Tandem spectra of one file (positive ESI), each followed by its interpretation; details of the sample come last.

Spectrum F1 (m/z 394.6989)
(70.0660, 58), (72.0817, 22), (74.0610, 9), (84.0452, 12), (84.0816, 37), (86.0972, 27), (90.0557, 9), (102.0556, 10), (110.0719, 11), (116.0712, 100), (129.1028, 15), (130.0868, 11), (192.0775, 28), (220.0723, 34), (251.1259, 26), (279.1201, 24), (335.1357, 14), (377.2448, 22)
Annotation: By mass alone: 130.0868 C6H12NO2+, 129.1028 C6H13N2O+, 116.0712 C5H10NO2+, 110.0719 C5H8N3+, 102.0556 C4H8NO2+, 90.0557 C3H8NO2+, 86.0972 C5H12N+, 84.0816 C5H10N+, 84.0452 C4H6NO+, 74.0610 C3H8NO+, 72.0817 C4H10N+, 70.0660 C4H8N+. Possible markers: 86.0972 (leucine or isoleucine immonium), 84.0816 (lysine or pipecolate immonium), 70.0660 (proline immonium). No formula scored well. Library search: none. tR 571 s.

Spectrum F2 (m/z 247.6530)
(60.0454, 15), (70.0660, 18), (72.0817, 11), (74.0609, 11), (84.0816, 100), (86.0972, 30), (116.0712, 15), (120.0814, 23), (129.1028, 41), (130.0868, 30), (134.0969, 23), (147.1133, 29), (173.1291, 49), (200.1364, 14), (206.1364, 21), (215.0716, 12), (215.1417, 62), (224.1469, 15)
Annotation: No formula scored well. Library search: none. tR 572 s.

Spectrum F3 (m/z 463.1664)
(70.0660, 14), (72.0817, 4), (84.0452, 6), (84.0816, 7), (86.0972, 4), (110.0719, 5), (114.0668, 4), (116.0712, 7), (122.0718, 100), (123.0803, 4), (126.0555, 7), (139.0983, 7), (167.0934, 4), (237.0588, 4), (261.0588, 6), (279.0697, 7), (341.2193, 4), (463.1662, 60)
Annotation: By mass alone: 139.0983 C6H11N4+, 126.0555 C6H8NO2+, 122.0718 C6H8N3+, 116.0712 C5H10NO2+, 84.0816 C5H10N+, 84.0452 C4H6NO+, 70.0660 C4H8N+. Candidate ion formulas, none certain: C21H27N4O6S+ (96% of fragment height). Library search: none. tR 572 s.

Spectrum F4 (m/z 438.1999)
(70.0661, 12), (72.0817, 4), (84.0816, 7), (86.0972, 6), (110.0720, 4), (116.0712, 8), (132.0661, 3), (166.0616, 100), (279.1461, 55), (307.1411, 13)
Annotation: By mass alone: 116.0712 C5H10NO2+, 86.0972 C5H12N+, 84.0816 C5H10N+, 70.0661 C4H8N+. No formula scored well. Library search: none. tR 572 s.

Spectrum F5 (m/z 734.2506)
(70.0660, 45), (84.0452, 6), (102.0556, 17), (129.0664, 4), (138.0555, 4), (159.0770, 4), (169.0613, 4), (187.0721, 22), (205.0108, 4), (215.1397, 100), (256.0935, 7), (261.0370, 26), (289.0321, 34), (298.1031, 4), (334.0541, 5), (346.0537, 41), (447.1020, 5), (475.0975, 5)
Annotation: By mass alone: 102.0556 C4H8NO2+, 84.0452 C4H6NO+, 70.0660 C4H8N+. Possible markers: 70.0660 (proline immonium). No formula scored well. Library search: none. tR 573 s.

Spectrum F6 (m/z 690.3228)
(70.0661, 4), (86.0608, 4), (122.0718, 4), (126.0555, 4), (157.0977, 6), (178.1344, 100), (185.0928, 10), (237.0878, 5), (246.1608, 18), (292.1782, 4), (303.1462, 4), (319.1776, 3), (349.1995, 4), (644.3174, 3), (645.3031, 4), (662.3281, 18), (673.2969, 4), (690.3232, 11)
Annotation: Precursor loses CO to 662.3281. By mass alone: 157.0977 C7H13N2O2+. Candidate ion formulas, none certain: C30H44N9O10+ (100% of fragment height). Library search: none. tR 573 s.

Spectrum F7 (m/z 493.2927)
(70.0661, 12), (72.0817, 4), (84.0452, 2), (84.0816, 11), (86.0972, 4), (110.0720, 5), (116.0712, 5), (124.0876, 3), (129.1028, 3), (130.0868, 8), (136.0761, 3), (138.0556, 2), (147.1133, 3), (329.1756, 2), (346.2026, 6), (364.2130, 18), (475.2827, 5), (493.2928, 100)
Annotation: Precursor loses H2O to 475.2827. By mass alone: 147.1133 C6H15N2O2+, 138.0556 C7H8NO2+, 136.0761 C8H10NO+, 130.0868 C6H12NO2+, 129.1028 C6H13N2O+, 124.0876 C6H10N3+, 116.0712 C5H10NO2+, 110.0720 C5H8N3+, 86.0972 C5H12N+, 84.0816 C5H10N+, 84.0452 C4H6NO+, 72.0817 C4H10N+, 70.0661 C4H8N+. Possible markers: 110.0720 (histidine immonium), 86.0972 (leucine or isoleucine immonium), 84.0816 (lysine or pipecolate immonium). Candidate ion formulas, none certain: C26H41N2O7+ (91% of fragment height). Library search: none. tR 573 s.

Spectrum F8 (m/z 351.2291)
(70.0660, 44) <C4H8N+>, (72.0817, 18) <C4H10N+>, (84.0452, 8) <C4H6NO+>, (84.0815, 80) <C5H10N+>, (86.0972, 31) <C5H12N+>, (88.0401, 7) <C3H6NO2+>, (110.0719, 11), (116.0712, 22) <C5H10NO2+>, (122.0718, 8), (129.1028, 12) <C6H13N2O+>, (130.0867, 53) <C6H12NO2+>, (136.0762, 6) <C8H10NO+>, (147.1133, 7) <C6H15N2O2+>, (204.1391, 17) <C13H18NO+ (loss of C6H13NO3)>, (222.1495, 100) <C13H20NO2+ (loss of C6H11NO2)>, (234.0992, 14), (235.1023, 19), (351.2293, 71) <C19H31N2O4+ precursor>
Annotation: C19H31N2O4+; most likely C19H30N2O4 as [M+H]+. No structure assigned. tR 574 s.

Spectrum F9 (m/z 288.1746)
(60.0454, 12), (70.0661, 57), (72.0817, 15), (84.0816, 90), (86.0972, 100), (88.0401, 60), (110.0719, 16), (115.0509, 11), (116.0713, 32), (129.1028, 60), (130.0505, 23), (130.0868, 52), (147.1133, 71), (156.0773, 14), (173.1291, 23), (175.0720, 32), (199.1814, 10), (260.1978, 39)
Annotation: By mass alone: 156.0773 C6H10N3O2+, 147.1133 C6H15N2O2+, 130.0868 C6H12NO2+, 129.1028 C6H13N2O+, 116.0713 C5H10NO2+, 115.0509 C4H7N2O2+, 110.0719 C5H8N3+, 88.0401 C3H6NO2+, 86.0972 C5H12N+, 84.0816 C5H10N+, 72.0817 C4H10N+, 70.0661 C4H8N+. Possible markers: 110.0719 (histidine immonium), 84.0816 (lysine or pipecolate immonium), 70.0661 (proline immonium). Candidate ion formulas, none certain: C13H26N3O2S+ (79% of fragment height). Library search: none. tR 574 s.

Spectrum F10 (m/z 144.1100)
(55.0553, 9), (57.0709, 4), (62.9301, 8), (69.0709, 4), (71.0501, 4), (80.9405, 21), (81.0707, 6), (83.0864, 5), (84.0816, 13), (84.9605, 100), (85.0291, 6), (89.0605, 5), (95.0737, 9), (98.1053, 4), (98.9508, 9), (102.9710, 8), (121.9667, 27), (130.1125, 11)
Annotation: No formula scored well. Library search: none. tR 576 s.

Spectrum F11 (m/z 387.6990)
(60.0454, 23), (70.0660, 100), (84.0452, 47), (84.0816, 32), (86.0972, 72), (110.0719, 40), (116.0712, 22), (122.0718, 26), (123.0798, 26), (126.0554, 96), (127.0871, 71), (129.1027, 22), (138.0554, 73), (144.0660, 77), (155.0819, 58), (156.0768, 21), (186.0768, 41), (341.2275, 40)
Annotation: By mass alone: 144.0660 C6H10NO3+, 129.1027 C6H13N2O+, 127.0871 C6H11N2O+, 126.0554 C6H8NO2+, 122.0718 C6H8N3+, 116.0712 C5H10NO2+, 110.0719 C5H8N3+, 86.0972 C5H12N+, 84.0816 C5H10N+, 84.0452 C4H6NO+, 70.0660 C4H8N+, 60.0454 C2H6NO+. Possible markers: 110.0719 (histidine immonium), 86.0972 (leucine or isoleucine immonium), 84.0816 (lysine or pipecolate immonium). No formula scored well. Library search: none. tR 576 s.

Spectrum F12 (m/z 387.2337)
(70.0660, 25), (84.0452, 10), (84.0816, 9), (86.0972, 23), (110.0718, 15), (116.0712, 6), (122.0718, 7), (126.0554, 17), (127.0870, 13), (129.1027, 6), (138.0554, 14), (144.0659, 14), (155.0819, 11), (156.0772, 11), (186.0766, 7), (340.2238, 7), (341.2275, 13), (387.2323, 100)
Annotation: By mass alone: 156.0772 C6H10N3O2+, 144.0659 C6H10NO3+, 129.1027 C6H13N2O+, 127.0870 C6H11N2O+, 126.0554 C6H8NO2+, 122.0718 C6H8N3+, 116.0712 C5H10NO2+, 110.0718 C5H8N3+, 86.0972 C5H12N+, 84.0816 C5H10N+, 84.0452 C4H6NO+, 70.0660 C4H8N+. Possible markers: 110.0718 (histidine immonium), 86.0972 (leucine or isoleucine immonium), 84.0816 (lysine or pipecolate immonium). No formula scored well. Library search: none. tR 576 s.

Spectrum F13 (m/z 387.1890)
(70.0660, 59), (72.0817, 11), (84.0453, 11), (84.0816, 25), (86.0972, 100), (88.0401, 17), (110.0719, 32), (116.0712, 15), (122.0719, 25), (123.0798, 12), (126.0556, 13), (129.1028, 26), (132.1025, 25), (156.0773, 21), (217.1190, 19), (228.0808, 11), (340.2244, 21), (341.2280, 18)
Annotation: By mass alone: 156.0773 C6H10N3O2+, 132.1025 C6H14NO2+, 129.1028 C6H13N2O+, 126.0556 C6H8NO2+, 122.0719 C6H8N3+, 116.0712 C5H10NO2+, 110.0719 C5H8N3+, 88.0401 C3H6NO2+, 86.0972 C5H12N+, 84.0816 C5H10N+, 84.0453 C4H6NO+, 72.0817 C4H10N+, 70.0660 C4H8N+. Possible markers: 110.0719 (histidine immonium), 86.0972 (leucine or isoleucine immonium), 84.0816 (lysine or pipecolate immonium). No formula scored well. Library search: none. tR 577 s.

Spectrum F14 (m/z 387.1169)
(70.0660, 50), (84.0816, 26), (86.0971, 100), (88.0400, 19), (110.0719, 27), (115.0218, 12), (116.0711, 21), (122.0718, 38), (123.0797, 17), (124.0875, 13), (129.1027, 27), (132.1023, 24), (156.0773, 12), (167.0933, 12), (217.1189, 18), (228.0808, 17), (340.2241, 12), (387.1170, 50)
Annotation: By mass alone: 156.0773 C6H10N3O2+, 132.1023 C6H14NO2+, 129.1027 C6H13N2O+, 124.0875 C6H10N3+, 122.0718 C6H8N3+, 116.0711 C5H10NO2+, 110.0719 C5H8N3+, 88.0400 C3H6NO2+, 86.0971 C5H12N+, 84.0816 C5H10N+, 70.0660 C4H8N+. Possible markers: 110.0719 (histidine immonium), 86.0971 (leucine or isoleucine immonium), 84.0816 (lysine or pipecolate immonium). No formula scored well. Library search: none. tR 578 s.

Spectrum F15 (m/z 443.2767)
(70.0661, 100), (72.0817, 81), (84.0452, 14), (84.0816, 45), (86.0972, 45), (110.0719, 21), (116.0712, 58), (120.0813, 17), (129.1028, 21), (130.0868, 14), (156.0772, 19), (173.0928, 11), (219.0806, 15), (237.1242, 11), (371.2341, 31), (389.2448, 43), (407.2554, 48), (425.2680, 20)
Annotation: Precursor loses H2O to 425.2680. By mass alone: 173.0928 C7H13N2O3+, 156.0772 C6H10N3O2+, 130.0868 C6H12NO2+, 129.1028 C6H13N2O+, 120.0813 C8H10N+, 116.0712 C5H10NO2+, 110.0719 C5H8N3+, 86.0972 C5H12N+, 84.0816 C5H10N+, 84.0452 C4H6NO+, 72.0817 C4H10N+, 70.0661 C4H8N+. Possible markers: 120.0813 (phenylalanine immonium), 110.0719 (histidine immonium), 86.0972 (leucine or isoleucine immonium). Candidate ion formulas, none certain: C22H39N2O7+ (88% of fragment height). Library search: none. tR 579 s.

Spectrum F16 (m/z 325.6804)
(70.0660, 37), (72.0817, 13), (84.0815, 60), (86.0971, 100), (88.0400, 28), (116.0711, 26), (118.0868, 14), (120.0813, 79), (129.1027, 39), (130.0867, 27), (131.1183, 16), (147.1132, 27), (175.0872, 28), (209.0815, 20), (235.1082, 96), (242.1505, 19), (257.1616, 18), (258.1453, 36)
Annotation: By mass alone: 120.0813 C8H10N+, 118.0868 C5H12NO2+, 116.0711 C5H10NO2+, 88.0400 C3H6NO2+, 86.0971 C5H12N+, 84.0815 C5H10N+, 72.0817 C4H10N+, 70.0660 C4H8N+. Possible markers: 120.0813 (phenylalanine immonium), 86.0971 (leucine or isoleucine immonium), 84.0815 (lysine or pipecolate immonium). No formula scored well. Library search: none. tR 580 s.

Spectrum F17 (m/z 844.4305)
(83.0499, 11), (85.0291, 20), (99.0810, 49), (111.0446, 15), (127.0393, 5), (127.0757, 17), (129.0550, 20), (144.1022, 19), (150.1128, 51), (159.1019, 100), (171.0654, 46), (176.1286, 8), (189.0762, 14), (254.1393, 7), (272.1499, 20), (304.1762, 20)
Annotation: By mass alone: 150.1128 C6H16NO3+, 127.0757 C7H11O2+, 111.0446 C6H7O2+, 99.0810 C6H11O+, 85.0291 C4H5O2+, 83.0499 C5H7O+. No formula scored well. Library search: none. tR 581 s.

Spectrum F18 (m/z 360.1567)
(70.0660, 100) <C4H8N+>, (72.0817, 29) <C4H10N+>, (84.0452, 18) <C4H6NO+>, (84.0816, 47) <C5H10N+>, (86.0972, 47) <C5H12N+>, (88.0400, 12) <C3H6NO2+>, (110.0719, 17) <C5H8N3+>, (116.0712, 46) <C5H10NO2+>, (126.0555, 14) <C6H8NO2+>, (129.1028, 25) <C6H13N2O+>, (130.0868, 15) <C6H12NO2+>, (138.0555, 10) <C7H8NO2+>, (145.0766, 18) <C9H9N2+>, (156.0793, 11), (171.0921, 72) <C11H11N2+ (loss of C7H11NO5)>, (215.0822, 48) <C12H11N2O2+ (loss of C6H11NO3)>, (314.1502, 14), (314.1829, 13)
Annotation: C18H22N3O5+; most likely C18H21N3O5 as [M+H]+. No structure assigned. tR 582 s.
Ranked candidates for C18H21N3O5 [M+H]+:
- CC(C)C(NC(=O)C1Cc2c([nH]c3ccccc23)C(C(=O)O)N1)C(=O)O (in silico), p=10%
- other, p=90%

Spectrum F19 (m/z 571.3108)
(70.0660, 85) <C4H8N+>, (72.0817, 9) <C4H10N+>, (84.0816, 15) <C5H10N+>, (86.0972, 9) <C5H12N+>, (110.0720, 9) <C5H8N3+>, (116.0713, 13) <C5H10NO2+>, (126.0555, 9) <C6H8NO2+>, (127.0871, 100) <C6H11N2O+>, (129.1028, 25) <C6H13N2O+>, (138.0555, 7) <C7H8NO2+>, (155.0820, 80) <C7H11N2O2+>, (199.1088, 6) <C9H15N2O3+>, (201.1242, 6) <C9H17N2O3+>, (213.1239, 6) <C10H17N2O3+>, (226.1194, 6) <C10H16N3O3+>, (252.1351, 13) <C12H18N3O3+>, (278.1510, 8) <C14H20N3O3+>, (353.1831, 6)
Annotation: C25H43N6O9+; most likely C25H42N6O9 as [M+H]+. No structure assigned. Likely class: Polypeptides. tR 583 s.
Ranked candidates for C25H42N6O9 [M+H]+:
- CC(C)C(NC(=O)C(NC(=O)C(NC(=O)C1CCCN1C(=O)C1CCCN1C(=O)CN)C(C)O)C(C)O)C(=O)O (in silico), p=15%
- other, p=85%

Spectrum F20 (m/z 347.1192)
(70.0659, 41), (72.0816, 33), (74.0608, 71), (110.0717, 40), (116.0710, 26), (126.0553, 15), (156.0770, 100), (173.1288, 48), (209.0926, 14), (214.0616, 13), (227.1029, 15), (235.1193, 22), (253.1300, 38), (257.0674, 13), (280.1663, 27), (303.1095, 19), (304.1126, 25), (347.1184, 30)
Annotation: By mass alone: 156.0770 C6H10N3O2+, 126.0553 C6H8NO2+, 116.0710 C5H10NO2+, 110.0717 C5H8N3+, 74.0608 C3H8NO+, 72.0816 C4H10N+, 70.0659 C4H8N+. Possible markers: 110.0717 (histidine immonium), 70.0659 (proline immonium). No formula scored well. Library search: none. tR 583 s.

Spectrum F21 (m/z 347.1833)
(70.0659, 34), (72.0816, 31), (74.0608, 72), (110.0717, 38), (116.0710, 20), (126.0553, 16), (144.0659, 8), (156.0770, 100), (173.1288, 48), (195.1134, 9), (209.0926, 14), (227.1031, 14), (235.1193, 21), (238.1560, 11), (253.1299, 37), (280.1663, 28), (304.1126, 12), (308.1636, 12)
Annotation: By mass alone: 156.0770 C6H10N3O2+, 144.0659 C6H10NO3+, 126.0553 C6H8NO2+, 116.0710 C5H10NO2+, 110.0717 C5H8N3+, 74.0608 C3H8NO+, 72.0816 C4H10N+, 70.0659 C4H8N+. Possible markers: 110.0717 (histidine immonium), 70.0659 (proline immonium). Candidate ion formulas, none certain: C16H23N6O3+ (93% of fragment height). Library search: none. tR 583 s.

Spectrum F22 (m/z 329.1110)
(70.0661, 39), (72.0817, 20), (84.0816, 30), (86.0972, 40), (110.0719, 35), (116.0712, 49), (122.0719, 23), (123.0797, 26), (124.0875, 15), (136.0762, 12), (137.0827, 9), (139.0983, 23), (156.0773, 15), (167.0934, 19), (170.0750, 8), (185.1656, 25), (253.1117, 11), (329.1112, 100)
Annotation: By mass alone: 167.0934 C7H11N4O+, 156.0773 C6H10N3O2+, 139.0983 C6H11N4+, 137.0827 C6H9N4+, 136.0762 C8H10NO+, 124.0875 C6H10N3+, 122.0719 C6H8N3+, 116.0712 C5H10NO2+, 110.0719 C5H8N3+, 86.0972 C5H12N+, 84.0816 C5H10N+, 72.0817 C4H10N+, 70.0661 C4H8N+. Possible markers: 136.0762 (tyrosine immonium), 110.0719 (histidine immonium), 86.0972 (leucine or isoleucine immonium). No formula scored well. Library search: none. tR 585 s.

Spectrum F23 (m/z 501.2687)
(70.0660, 100) <C4H8N+>, (72.0817, 22) <C4H10N+>, (74.0610, 26) <C3H8NO+>, (84.0452, 13) <C4H6NO+>, (84.0816, 38) <C5H10N+>, (86.0972, 69) <C5H12N+>, (110.0719, 19) <C5H8N3+>, (114.0668, 24) <C4H8N3O+>, (116.0712, 49) <C5H10NO2+>, (129.1028, 13) <C6H13N2O+>, (130.0868, 13) <C6H12NO2+>, (156.0771, 14) <C6H10N3O2+>, (172.0723, 35) <C6H10N3O3+>, (217.1190, 54) <C9H17N2O4+>, (255.1096, 57), (273.1203, 14) <C10H17N4O5+>, (285.1568, 12), (354.2035, 22) <C17H28N3O5+ (loss of C4H9N3O3)>
Annotation: Best ion formula, uncertain: C21H37N6O8+. A better scan would help confirm this. tR 585 s.

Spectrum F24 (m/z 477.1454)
(70.0661, 11) <C4H8N+>, (72.0817, 4), (81.0456, 4), (84.0816, 6) <C5H10N+>, (86.0972, 5) <C5H12N+>, (110.0719, 4) <C5H8N3+>, (116.0712, 5) <C5H10NO2+>, (122.0718, 100) <C6H8N3+>, (123.0803, 5) <C8H11O+>, (130.0504, 3), (139.0983, 5) <C6H11N4+>, (162.0225, 7) <C5H8NO3S+>, (211.0068, 7) <C9H7O4S+>, (477.1417, 11) <C21H25N4O7S+ precursor>
Annotation: Best ion formula, uncertain: C21H25N4O7S+. tR 586 s.
Ranked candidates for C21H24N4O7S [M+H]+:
- Acefurtiamine, CC(=O)OCC(=O)OCCC(SC(=O)c1ccco1)=C(C)N(C=O)Cc1cnc(C)nc1N, p=18%
- other, p=82%

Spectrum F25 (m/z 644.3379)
(70.0660, 25) <C4H8N+>, (72.0816, 31) <C4H10N+>, (86.0972, 18) <C5H12N+>, (87.0560, 30) <C3H7N2O+>, (126.0554, 10) <C6H8NO2+>, (132.1024, 14) <C6H14NO2+>, (169.0976, 15) <C8H13N2O2+>, (172.0721, 41) <C6H10N3O3+>, (186.0901, 10), (186.1243, 100) <C8H16N3O2+>, (214.1192, 57) <C9H16N3O3+>, (229.0937, 80), (283.1047, 13), (300.1312, 33), (311.1353, 12) <C12H23O9+>, (328.1622, 10), (338.1469, 13), (380.1595, 10) <C16H22N5O6+>
Annotation: C26H46N9O10+; most likely C26H45N9O10 as [M+H]+. No structure assigned. tR 586 s.

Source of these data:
Source: Mus musculus
Instrument: Q-Exactive
Study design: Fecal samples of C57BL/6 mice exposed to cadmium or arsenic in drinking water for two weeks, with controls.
Method: nanoLC Q-Exactive positive DDA
Material: feces
Time: 2 weeks exposure
Strain: C57BL/6
Medium: drinking water
Study: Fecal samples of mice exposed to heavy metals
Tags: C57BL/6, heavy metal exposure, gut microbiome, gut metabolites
